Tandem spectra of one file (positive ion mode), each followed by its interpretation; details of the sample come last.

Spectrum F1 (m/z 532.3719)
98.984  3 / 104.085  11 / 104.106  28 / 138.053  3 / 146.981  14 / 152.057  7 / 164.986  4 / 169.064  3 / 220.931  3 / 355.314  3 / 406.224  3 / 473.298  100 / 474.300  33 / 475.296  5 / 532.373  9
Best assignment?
Mass differences fit C3H9N to 473.298. Fragment formulas: 473.298 C23H47NaO6P+, 146.981 C2H5NaO4P+, 104.106 C5H14NO+. Likely the lipid LPC O-18:0 (C26H56NO6P, [M+Na]+). Observed at 6.6 min.

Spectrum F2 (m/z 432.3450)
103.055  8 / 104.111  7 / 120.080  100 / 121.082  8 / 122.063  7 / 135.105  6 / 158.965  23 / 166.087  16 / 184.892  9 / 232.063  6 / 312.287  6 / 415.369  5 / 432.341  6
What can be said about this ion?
[M+H]+ of C27H45NO3; a weak lead is N-Stearoyl phenylalanine, CCCCCCCCCCCCCCCCCC(=O)NC(Cc1ccccc1)C(=O)O or something close to it. Class: Carboxylic acids and derivatives. This scan alone may not settle the call. Observed at 8.0 min.
Ranked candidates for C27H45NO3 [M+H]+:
  N-Stearoyl phenylalanine, CCCCCCCCCCCCCCCCCC(=O)NC(Cc1ccccc1)C(=O)O, p=0.60
  not listed, p=0.40

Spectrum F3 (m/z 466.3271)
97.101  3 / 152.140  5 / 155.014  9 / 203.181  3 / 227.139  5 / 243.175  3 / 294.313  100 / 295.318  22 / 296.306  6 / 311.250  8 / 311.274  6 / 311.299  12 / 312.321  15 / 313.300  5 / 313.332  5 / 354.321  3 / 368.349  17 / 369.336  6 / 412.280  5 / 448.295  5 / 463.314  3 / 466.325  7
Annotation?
Mass differences fit H3PO4 to 368.349. Main product ions: 412.280 C19H43NO6P+, 369.336 C23H45O3+, 368.349 C23H46NO2+, 294.313 C20H40N+. Likely the lipid LPE O-18:1 (C23H48NO6P, [M+H]+). Observed at 6.6 min.

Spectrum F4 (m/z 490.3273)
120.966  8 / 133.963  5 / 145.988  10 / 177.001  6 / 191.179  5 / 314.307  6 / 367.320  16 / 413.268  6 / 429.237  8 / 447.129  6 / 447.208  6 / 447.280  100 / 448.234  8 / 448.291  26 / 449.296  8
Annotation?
Fragments: 447.280 C21H45NaO6P+, 191.179 C14H23+. A weak lead: LPE O-18:0, C23H50NO6P, [M+Na]+. Observed at 6.5 min.

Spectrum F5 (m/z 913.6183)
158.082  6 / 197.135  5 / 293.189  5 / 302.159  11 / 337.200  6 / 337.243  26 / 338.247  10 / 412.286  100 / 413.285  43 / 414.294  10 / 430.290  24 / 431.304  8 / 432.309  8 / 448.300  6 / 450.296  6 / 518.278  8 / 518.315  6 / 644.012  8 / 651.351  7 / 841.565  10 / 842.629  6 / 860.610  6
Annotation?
Tentatively CC(CCC(=O)NCC(=O)OC1CCC2(C)C(C1)CC(O)C1C2CC(O)C2(C)C(C(C)CCC(=O)NCC(=O)O)CCC12)C1CCC2C3C(O)CC4CC(O)CCC4(C)C3CC(O)C12C (C52H84N2O11, [M+H]+). This scan alone may not settle the call. Observed at 5.9 min.
Ranked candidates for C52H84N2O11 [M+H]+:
  CC(CCC(=O)NCC(=O)OC1CCC2(C)C(C1)CC(O)C1C2CC(O)C2(C)C(C(C)CCC(=O)NCC(=O)O)CCC12)C1CCC2C3C(O)CC4CC(O)CCC4(C)C3CC(O)C12C, p=0.58
  not listed, p=0.42

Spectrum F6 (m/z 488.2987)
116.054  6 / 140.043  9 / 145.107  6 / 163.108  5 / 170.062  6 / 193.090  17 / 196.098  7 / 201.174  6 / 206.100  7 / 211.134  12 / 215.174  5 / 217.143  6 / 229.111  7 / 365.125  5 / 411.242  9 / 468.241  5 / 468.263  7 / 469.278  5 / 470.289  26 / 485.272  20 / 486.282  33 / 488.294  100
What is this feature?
Mass differences fit H2O to 470.289. Best ion formula, uncertain: C26H43NNaO6+. This scan alone may not settle the call. Observed at 4.2 min.

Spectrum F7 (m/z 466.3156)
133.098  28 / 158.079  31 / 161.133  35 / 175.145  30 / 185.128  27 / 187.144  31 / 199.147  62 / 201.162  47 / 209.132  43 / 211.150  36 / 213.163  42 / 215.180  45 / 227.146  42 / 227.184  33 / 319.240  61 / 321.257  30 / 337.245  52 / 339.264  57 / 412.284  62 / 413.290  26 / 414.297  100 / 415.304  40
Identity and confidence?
Mass differences fit 3 H2O to 412.284. Fragments: 412.284 C26H38NO3+, 199.147 C15H19+. Ion formula C26H44NO6+; adduct and structure open. Class: Steroids and steroid derivatives. Observed at 5.1 min.

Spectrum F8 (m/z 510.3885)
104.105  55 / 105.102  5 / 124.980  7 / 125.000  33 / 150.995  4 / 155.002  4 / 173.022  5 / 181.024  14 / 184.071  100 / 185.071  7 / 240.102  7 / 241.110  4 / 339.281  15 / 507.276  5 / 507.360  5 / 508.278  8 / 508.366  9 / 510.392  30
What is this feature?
Likely the lipid LPC O-18:0 (C26H56NO6P, [M+H]+). Observed at 6.7 min.

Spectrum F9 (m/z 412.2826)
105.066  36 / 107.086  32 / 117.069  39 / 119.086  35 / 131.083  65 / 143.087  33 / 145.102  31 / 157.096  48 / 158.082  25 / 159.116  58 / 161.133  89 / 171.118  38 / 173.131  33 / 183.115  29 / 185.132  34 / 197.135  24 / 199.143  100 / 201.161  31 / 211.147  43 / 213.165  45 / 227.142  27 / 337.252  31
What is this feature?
Mass differences fit C2H5NO2 to 337.252. Main product ions: 211.147 C16H19+, 161.133 C12H17+, 159.116 C12H15+. Ion C26H38NO3+, likely [M+H-2H2O]+ of C26H41NO5; structure open. Observed at 4.9 min.

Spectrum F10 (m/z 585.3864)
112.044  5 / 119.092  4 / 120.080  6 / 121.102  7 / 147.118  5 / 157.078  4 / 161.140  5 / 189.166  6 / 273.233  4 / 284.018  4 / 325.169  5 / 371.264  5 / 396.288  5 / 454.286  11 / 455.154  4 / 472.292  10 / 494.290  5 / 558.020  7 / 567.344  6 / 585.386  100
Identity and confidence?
Ion C32H54N2NaO6+, likely [M+Na]+ of C32H54N2O6; structure open. Class: Steroids and steroid derivatives. This scan alone may not settle the call. Observed at 5.5 min.

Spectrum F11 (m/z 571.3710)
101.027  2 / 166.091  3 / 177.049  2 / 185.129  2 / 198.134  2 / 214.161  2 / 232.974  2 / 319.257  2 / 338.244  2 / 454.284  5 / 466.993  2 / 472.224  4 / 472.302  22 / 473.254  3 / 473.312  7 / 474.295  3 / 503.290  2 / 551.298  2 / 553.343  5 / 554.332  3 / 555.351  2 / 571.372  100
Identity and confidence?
Ion C31H52N2NaO6+, likely [M+Na]+ of C31H52N2O6; structure open. Class: Steroids and steroid derivatives. This scan alone may not settle the call. Observed at 5.3 min.
Ranked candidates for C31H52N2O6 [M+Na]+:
  CC(C)C(NC(=O)CNC(=O)CCC(C)C1CCC2C3CCC4CC(O)CCC4(C)C3CC(O)C12C)C(=O)O (in silico), p=0.10
  CC(C)C(NC(=O)CNC(=O)CCC(C)C1CCC2C3C(O)CC4CC(O)CCC4(C)C3CCC12C)C(=O)O (in silico), p=0.04
  not listed, p=0.86

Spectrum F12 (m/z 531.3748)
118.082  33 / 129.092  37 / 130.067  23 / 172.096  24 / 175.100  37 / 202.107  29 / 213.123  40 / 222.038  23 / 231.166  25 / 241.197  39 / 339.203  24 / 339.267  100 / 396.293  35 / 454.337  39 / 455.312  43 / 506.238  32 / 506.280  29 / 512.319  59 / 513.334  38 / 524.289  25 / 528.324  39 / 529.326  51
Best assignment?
Ion formula C31H51N2O5+; adduct and structure open. This scan alone may not settle the call. Observed at 5.3 min.

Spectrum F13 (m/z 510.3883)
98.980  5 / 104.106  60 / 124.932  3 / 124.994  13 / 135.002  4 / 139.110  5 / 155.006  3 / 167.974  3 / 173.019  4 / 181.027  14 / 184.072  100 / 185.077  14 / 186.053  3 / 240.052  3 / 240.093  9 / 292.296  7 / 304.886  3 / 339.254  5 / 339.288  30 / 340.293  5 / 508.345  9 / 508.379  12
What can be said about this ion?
Assigned ions: 184.072 C5H15NO4P+, 104.106 C5H14NO+. A weak lead: LPC O-18:0, C26H56NO6P, [M+H]+. Observed at 6.7 min.

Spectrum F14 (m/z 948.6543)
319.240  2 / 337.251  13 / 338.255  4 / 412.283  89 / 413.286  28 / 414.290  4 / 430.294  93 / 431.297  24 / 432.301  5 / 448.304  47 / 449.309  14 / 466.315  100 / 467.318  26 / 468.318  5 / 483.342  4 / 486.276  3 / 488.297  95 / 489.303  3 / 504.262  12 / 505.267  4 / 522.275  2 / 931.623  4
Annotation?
Best ion formula, uncertain: C52H90N3O12+. This ion alone may not settle the call. Observed at 4.6 min.

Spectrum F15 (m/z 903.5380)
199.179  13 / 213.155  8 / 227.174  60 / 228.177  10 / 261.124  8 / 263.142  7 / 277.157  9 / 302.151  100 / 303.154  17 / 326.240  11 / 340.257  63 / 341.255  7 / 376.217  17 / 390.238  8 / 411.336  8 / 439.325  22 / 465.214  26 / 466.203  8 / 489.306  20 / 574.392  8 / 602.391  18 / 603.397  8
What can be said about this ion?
Fragment formulas: 376.217 C15H30N5O6+, 277.157 C20H21O+, 227.174 C12H23N2O2+, 199.179 C11H23N2O+. Best ion formula, uncertain: C48H71N8O9+. Observed at 4.2 min.

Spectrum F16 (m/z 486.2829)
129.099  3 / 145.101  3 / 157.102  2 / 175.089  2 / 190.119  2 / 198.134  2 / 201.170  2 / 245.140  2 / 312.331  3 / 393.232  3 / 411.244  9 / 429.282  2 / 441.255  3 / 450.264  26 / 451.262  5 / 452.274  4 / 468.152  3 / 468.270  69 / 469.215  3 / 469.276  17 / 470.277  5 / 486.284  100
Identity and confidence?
Mass differences fit H2O to 468.270, 2 H2O to 450.264. Main product ions: 468.270 C28H38NO5+, 450.264 C28H36NO4+, 145.101 C11H13+. [M+H]+ of C28H39NO6; a weak lead is Prostaglandin E2 p-acetamidophenyl ester, CCCCCC(O)C=CC1C(O)CC(=O)C1CC=CCCCC(=O)Oc1ccc(NC(C)=O)cc1 or something close to it. Observed at 4.5 min.
Ranked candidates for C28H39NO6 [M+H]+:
  Prostaglandin E2 p-acetamidophenyl ester, CCCCCC(O)C=CC1C(O)CC(=O)C1CC=CCCCC(=O)Oc1ccc(NC(C)=O)cc1, p=0.47
  not listed, p=0.53

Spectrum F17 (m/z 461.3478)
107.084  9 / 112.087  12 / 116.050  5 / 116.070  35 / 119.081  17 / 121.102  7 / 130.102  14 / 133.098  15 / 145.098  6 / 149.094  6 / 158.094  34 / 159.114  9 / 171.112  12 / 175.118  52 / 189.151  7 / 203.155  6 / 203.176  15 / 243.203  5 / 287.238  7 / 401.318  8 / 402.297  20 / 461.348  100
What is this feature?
Fragments: 402.297 C25H40NO3+, 175.118 C6H15N4O2+, 158.094 C11H12N+, 116.070 C5H10NO2+. Likely the lipid FA 20:4 amide of arginine (C26H44N4O3, [M+H]+). Observed at 5.5 min.

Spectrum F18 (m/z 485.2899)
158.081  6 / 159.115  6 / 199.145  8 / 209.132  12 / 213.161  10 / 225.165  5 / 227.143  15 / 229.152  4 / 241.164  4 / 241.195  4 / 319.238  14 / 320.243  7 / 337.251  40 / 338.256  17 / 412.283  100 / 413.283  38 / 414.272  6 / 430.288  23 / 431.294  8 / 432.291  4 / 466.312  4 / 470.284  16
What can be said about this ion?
Best ion formula, uncertain: C26H45O6S+. This scan alone may not settle the call. Observed at 4.6 min.

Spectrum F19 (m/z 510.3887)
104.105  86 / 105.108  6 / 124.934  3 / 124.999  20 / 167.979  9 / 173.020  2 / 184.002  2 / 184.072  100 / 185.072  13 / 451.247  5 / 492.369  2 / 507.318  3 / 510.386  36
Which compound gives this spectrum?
A weak lead: LPC O-18:0, C26H56NO6P, [M+H]+. This scan alone may not settle the call. Observed at 6.5 min.

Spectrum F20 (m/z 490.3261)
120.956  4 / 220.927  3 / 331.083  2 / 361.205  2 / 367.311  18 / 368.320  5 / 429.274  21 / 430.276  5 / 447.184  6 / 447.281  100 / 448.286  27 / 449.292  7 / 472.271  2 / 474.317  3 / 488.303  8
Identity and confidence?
Main product ions: 447.281 C21H45NaO6P+, 429.274 C21H43NaO5P+. Likely the lipid LPE O-18:0 (C23H50NO6P, [M+Na]+). Observed at 6.5 min.

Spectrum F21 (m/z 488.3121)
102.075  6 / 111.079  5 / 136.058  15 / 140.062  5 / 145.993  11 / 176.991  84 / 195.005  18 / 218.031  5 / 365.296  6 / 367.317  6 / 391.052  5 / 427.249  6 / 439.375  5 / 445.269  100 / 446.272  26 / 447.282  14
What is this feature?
Peaks explained: 445.269 C21H43NaO6P+, 367.317 C21H44NaO3+, 176.991 C3H7NaO5P+. A weak lead: LPE O-18:1, C23H48NO6P, [M+Na]+. Observed at 6.6 min.

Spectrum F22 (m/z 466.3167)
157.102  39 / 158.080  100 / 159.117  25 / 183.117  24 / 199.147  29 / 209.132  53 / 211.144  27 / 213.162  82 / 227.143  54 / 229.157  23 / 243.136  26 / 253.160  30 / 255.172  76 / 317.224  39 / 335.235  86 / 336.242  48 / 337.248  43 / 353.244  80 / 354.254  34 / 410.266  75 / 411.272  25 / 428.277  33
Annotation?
[M+H]+ of C26H43NO6; a weak lead is glycocholic acid, CC(CCC(=O)NCC(=O)O)C1CCC2C3C(O)CC4CC(O)CCC4(C)C3CC(O)C12C or something close to it. This scan alone may not settle the call. Observed at 4.4 min.
Ranked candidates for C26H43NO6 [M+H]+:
  glycohyocholic acid, CC(CCC(=O)NCC(=O)O)C1CCC2C3C(O)C(O)C4CC(O)CCC4(C)C3CCC12C, p=0.13
  glycocholic acid, CC(CCC(=O)NCC(=O)O)C1CCC2C3C(O)CC4CC(O)CCC4(C)C3CC(O)C12C, p=0.04
  CC(CCC(=O)O)C1CCC2C3C(O)CC4CC(O)CC(C(=O)CN)C4(C)C3CC(O)C12C, p=0.03
  not listed, p=0.80

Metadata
Source given for the study: animalia
Mass spectrometer: maXis
Preparation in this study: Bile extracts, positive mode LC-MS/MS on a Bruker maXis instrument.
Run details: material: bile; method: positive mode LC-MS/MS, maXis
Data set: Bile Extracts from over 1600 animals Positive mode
